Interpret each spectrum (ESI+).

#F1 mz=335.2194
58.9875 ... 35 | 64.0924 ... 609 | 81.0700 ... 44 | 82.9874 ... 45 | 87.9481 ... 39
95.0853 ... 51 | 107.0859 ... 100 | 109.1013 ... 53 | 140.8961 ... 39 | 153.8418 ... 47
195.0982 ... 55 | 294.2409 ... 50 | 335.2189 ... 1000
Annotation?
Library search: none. No confident formula. By mass alone: 109.1013 C8H13+, 107.0859 C8H11+, 95.0853 C7H11+, 81.0700 C6H9+. RT 5.0 min.

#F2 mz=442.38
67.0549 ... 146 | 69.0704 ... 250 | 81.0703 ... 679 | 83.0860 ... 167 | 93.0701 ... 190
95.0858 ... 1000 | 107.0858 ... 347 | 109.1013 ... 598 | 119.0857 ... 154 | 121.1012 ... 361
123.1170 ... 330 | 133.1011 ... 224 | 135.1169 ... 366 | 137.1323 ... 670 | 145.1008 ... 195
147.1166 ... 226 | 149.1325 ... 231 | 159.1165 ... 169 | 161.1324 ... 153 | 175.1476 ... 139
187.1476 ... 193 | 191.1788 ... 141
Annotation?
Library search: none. No confident formula. By mass alone: 161.1324 C12H17+, 159.1165 C12H15+, 149.1325 C11H17+, 145.1008 C11H13+, 137.1323 C10H17+, 123.1170 C9H15+, 119.0857 C9H11+, 109.1013 C8H13+, 107.0858 C8H11+, 95.0858 C7H11+, 93.0701 C7H9+, 83.0860 C6H11+, 81.0703 C6H9+, 69.0704 C5H9+, 67.0549 C5H7+. RT 5.1 min.

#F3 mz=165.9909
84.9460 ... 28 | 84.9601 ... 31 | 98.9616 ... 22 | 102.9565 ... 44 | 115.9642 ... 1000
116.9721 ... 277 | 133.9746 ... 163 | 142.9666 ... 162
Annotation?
Likely inorganic or metal-containing ion. RT 5.1 min.

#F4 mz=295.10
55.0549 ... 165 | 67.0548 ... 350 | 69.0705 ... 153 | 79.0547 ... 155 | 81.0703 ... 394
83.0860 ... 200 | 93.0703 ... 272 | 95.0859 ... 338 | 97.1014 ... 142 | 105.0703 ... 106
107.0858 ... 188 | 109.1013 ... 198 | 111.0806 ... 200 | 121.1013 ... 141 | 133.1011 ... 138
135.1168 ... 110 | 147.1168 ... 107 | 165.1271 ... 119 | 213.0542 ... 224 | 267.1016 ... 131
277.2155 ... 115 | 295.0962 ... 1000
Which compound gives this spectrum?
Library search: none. No confident formula. By mass alone: 111.0806 C7H11O+, 109.1013 C8H13+, 107.0858 C8H11+, 105.0703 C8H9+, 97.1014 C7H13+, 95.0859 C7H11+, 93.0703 C7H9+, 83.0860 C6H11+, 81.0703 C6H9+, 79.0547 C6H7+, 69.0705 C5H9+, 67.0548 C5H7+, 55.0549 C4H7+. RT 5.0 min.

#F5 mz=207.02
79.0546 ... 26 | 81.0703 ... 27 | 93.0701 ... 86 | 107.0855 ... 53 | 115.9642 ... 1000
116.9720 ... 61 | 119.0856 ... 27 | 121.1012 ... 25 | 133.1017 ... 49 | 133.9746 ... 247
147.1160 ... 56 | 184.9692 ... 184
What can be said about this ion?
Likely inorganic or metal-containing ion. This scan alone may not settle the call. RT 5.0 min.

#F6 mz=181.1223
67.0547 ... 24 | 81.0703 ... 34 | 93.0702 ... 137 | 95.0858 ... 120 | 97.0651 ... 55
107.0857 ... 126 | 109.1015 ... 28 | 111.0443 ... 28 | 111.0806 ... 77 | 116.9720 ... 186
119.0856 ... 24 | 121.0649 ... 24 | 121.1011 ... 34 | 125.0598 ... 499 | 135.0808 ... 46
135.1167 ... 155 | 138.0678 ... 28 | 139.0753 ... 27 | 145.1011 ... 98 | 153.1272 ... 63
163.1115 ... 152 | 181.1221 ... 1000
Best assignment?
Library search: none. No confident formula. By mass alone: 153.1272 C10H17O+, 135.0808 C9H11O+, 125.0598 C7H9O2+, 111.0806 C7H11O+, 111.0443 C6H7O2+, 109.1015 C8H13+, 107.0857 C8H11+, 97.0651 C6H9O+, 95.0858 C7H11+, 93.0702 C7H9+, 81.0703 C6H9+. RT 5.1 min.

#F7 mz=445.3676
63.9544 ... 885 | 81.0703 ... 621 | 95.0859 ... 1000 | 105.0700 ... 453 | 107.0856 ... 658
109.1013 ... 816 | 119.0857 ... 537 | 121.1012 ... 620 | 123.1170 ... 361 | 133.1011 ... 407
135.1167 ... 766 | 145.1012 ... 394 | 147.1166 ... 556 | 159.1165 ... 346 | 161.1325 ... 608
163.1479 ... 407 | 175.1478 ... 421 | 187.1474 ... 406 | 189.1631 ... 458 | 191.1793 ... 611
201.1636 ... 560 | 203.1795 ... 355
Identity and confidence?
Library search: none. No confident formula. By mass alone: 163.1479 C12H19+, 161.1325 C12H17+, 159.1165 C12H15+, 145.1012 C11H13+, 123.1170 C9H15+, 119.0857 C9H11+, 109.1013 C8H13+, 107.0856 C8H11+, 105.0700 C8H9+, 95.0859 C7H11+, 81.0703 C6H9+. RT 5.1 min.

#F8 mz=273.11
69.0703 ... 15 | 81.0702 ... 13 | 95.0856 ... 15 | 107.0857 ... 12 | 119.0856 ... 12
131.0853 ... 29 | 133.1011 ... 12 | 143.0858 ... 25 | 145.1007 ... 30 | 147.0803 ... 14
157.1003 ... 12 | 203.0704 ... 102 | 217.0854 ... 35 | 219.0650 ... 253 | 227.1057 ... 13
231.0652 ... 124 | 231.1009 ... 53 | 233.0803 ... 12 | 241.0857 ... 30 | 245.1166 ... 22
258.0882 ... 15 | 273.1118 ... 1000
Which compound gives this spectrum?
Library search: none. No confident formula. By mass alone: 143.0858 C11H11+, 131.0853 C10H11+, 95.0856 C7H11+, 81.0702 C6H9+, 69.0703 C5H9+. RT 5.1 min.

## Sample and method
Species: Euphorbiaceae
Instrument: Q-Exactive Plus
Preparation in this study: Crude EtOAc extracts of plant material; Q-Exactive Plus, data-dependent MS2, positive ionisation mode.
Run details: extract: ethyl acetate; method: Q-Exactive Plus, ddMS2, positive mode; material: plant crude extract; setting: New Caledonia
Study: New Caledonian Euphorbiaceae part1
MassIVE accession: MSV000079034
